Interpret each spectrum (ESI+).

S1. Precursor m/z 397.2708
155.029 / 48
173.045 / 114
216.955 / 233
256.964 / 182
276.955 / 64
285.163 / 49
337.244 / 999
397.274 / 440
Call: Ion formula probably C21H42KO4+. Another ion of the same compound would help confirm this. Some main peaks are unassigned, so the spectrum may be mixed. tR 3.8 min.

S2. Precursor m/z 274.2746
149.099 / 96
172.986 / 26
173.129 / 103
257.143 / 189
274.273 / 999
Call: Ion formula probably C16H36NO2+. tR 2.2 min.

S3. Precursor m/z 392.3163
149.023 / 999 C8H5O3+
150.026 / 506
167.034 / 117
168.037 / 59
280.164 / 60
Call: Ion formula probably C24H42NO3+. This spectrum alone may not be enough to confirm it. tR 3.6 min.

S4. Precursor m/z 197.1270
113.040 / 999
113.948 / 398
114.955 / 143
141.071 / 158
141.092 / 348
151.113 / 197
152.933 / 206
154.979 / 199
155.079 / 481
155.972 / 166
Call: Formula: undetermined. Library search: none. tR 2.9 min.

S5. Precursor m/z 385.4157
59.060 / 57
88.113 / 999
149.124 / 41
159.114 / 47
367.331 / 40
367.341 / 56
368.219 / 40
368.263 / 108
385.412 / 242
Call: Low-mass fragments fit 88.113 C5H14N+, 59.060 C2H7N2+. Tentative formulas, best first: C24H53N2O+ (39% of fragment height). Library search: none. tR 3.7 min.

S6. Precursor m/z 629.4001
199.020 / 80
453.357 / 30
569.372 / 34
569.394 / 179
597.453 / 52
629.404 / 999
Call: Ion formula probably C35H58NaO8+. Another ion of the same compound would help confirm this. tR 3.3 min.

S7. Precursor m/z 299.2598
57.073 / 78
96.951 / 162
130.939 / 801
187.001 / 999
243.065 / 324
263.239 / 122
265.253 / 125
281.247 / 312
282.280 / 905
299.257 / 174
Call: Precursor loses 2 H2O to 263.239. Formula: undetermined. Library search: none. tR 2.8 min.

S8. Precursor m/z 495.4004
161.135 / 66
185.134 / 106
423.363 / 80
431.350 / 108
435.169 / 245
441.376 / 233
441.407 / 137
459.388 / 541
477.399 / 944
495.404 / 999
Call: Ion formula probably C30H55O5+. This scan alone may not settle the call. tR 1.9 min.

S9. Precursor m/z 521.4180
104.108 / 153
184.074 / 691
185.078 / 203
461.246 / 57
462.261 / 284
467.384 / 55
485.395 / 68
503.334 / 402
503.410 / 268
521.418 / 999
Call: Precursor loses H2O to 503.410. Low-mass fragments fit 104.108 C5H14NO+. Often a marker: 104.108 (choline); isomers are possible. Formula: undetermined. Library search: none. tR 1.5 min.

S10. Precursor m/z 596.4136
137.060 / 221 C8H9O2+
403.357 / 769 C27H47O2+
468.360 / 117 C31H48O3+•
525.458 / 50
543.368 / 67 C33H51O6+ loss of 2 H2O + NH3
543.387 / 105 C30H55O8+ loss of C3H3N
543.471 / 78
561.485 / 420
579.497 / 218
596.413 / 999 C33H58NO8+ precursor
Call: Ion C33H58NO8+, likely [M+NH4]+ of C33H54O8; structure open. This scan alone may not settle the call. tR 2.9 min.

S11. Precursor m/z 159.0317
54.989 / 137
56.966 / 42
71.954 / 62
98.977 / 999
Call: Likely inorganic or metal-containing ion. tR 3.0 min.

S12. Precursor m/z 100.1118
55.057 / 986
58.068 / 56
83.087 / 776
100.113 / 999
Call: Composition C6H14N+; not identified further. tR 2.9 min.

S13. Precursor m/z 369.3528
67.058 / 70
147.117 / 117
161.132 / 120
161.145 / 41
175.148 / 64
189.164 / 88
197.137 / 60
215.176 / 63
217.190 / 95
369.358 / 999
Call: Low-mass fragments fit 161.132 C12H17+, 147.117 C11H15+. Formula: undetermined. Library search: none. tR 4.2 min.

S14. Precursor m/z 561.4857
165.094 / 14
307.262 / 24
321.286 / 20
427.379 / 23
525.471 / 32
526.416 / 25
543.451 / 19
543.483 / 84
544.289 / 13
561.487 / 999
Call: Ion formula probably C36H65O4+. tR 3.2 min.

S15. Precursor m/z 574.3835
104.107 / 33 C5H14NO+
277.210 / 18
369.341 / 29
515.309 / 367 C25H49NaO7P+ loss of C3H9N
557.457 / 122
574.384 / 999 C28H58NNaO7P+ precursor
Call: Ion C28H58NNaO7P+, likely [M+Na]+ of C28H58NO7P; structure open. Likely class: Glycerophospholipids. tR 3.3 min.

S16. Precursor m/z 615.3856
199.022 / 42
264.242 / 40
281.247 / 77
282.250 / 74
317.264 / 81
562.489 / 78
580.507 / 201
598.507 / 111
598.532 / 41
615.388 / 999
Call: Composition C34H56NaO8+; not identified further. Another ion of the same compound would help confirm this. tR 3.1 min.

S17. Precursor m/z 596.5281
219.172 / 49
419.382 / 40
525.451 / 43 C32H61O5+ loss of C4H9N
543.474 / 201 C36H63O3+ loss of 2 H2O + NH3
561.487 / 999 C36H65O4+ loss of H2O + NH3
579.491 / 360
596.534 / 64
Call: Ion formula probably C36H70NO5+. tR 3.3 min.

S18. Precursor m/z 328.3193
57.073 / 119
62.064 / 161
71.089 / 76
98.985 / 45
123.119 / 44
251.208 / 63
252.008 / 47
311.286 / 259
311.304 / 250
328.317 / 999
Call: Composition C20H42NO2+; not identified further. tR 3.3 min.

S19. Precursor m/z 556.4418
89.061 / 37
133.086 / 81 C6H13O3+
177.112 / 54 C8H17O4+
371.227 / 374 C16H35O9+
498.345 / 97
503.410 / 61
521.420 / 195
526.303 / 51
539.424 / 100
556.442 / 999 C28H62NO9+ precursor
Call: [M+NH4]+ of C28H58O9; a weak lead is Octaethylene glycol monododecyl ether, CCCCCCCCCCCCOCCOCCOCCOCCOCCOCCOCCOCCO or something close to it. Likely class: Organooxygen compounds. tR 1.5 min.
Structure candidates for C28H58O9 [M+NH4]+, most likely first: 0.60 Octaethylene glycol monododecyl ether, CCCCCCCCCCCCOCCOCCOCCOCCOCCOCCOCCOCCO; 0.03 CCCCCCCCCCC(C)OCCOCCOCCOCCOCCOCCOCCOCCO (in silico); 0.37 something else

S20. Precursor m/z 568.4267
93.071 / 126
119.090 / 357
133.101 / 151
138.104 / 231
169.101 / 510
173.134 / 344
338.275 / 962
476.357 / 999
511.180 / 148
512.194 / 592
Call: Low-mass fragments fit 169.101 C13H13+, 133.101 C10H13+. Formula: undetermined. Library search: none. tR 4.7 min.

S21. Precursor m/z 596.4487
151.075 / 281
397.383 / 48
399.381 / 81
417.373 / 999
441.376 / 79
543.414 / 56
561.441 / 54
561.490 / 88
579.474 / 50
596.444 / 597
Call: Tentative formulas, best first: C32H63NNaO7+ (68% of fragment height); C34H62NO7+ (67% of fragment height). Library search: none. tR 4.7 min.

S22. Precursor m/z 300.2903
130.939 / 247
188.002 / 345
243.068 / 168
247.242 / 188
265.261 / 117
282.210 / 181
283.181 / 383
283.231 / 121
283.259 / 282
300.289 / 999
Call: Composition C18H38NO2+; not identified further. Some main peaks are unassigned, so the spectrum may be mixed. tR 2.5 min.

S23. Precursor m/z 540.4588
345.285 / 81
359.298 / 83
451.361 / 162
469.400 / 366
469.447 / 71
480.156 / 215
487.417 / 402 C32H55O3+ loss of 2 H2O + NH3
505.392 / 73
505.424 / 999 C32H57O4+ loss of H2O + NH3
523.433 / 566 C32H59O5+ loss of NH3
Call: Ion formula probably C32H62NO5+. tR 2.1 min.

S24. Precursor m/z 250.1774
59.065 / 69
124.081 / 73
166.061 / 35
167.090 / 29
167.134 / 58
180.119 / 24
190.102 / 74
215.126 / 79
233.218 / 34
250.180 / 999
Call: Composition C13H25NNaO2+; not identified further. Another ion of the same compound would help confirm this. tR 3.3 min.

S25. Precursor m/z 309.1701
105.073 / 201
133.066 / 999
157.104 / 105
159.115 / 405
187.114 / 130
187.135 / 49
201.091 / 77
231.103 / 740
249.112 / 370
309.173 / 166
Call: Ion formula probably C17H25O5+. This scan alone may not settle the call. tR 1.3 min.

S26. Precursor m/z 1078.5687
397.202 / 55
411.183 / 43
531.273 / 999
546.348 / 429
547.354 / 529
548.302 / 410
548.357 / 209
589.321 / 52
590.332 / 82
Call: Ion formula probably C66H80NO12+. Another ion of the same compound would help confirm this. Some main peaks are unassigned, so the spectrum may be mixed. tR 2.2 min.

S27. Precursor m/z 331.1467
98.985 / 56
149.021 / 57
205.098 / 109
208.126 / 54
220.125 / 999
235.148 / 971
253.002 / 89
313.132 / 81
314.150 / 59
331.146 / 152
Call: Tentative formulas, best first: C18H23N2O2S+ (66% of fragment height). Top candidate: [M+H]+ of C18H22N2O2S. If C18H23N2O2S+: peaks explained: 235.148 C18H19+, 205.098 C11H13N2O2+. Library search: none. tR 1.9 min.

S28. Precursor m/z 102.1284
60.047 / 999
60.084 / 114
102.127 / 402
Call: Ion formula probably C6H16N+. Some main peaks are unassigned, so the spectrum may be mixed. tR 3.2 min.

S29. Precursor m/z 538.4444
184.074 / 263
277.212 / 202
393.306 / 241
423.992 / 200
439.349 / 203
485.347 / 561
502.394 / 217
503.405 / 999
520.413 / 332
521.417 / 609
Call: Precursor loses NH3 to 521.417, H2O + NH3 to 503.405. Formula: undetermined. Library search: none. tR 1.2 min.

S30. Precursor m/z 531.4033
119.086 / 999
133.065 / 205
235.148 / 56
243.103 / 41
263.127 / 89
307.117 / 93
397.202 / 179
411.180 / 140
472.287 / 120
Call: Low-mass fragments fit 119.086 C9H11+. Tentative formulas, best first: C33H55O5+ (64% of fragment height). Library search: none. tR 2.1 min.

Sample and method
Source given for the study: Homo sapiens
Project: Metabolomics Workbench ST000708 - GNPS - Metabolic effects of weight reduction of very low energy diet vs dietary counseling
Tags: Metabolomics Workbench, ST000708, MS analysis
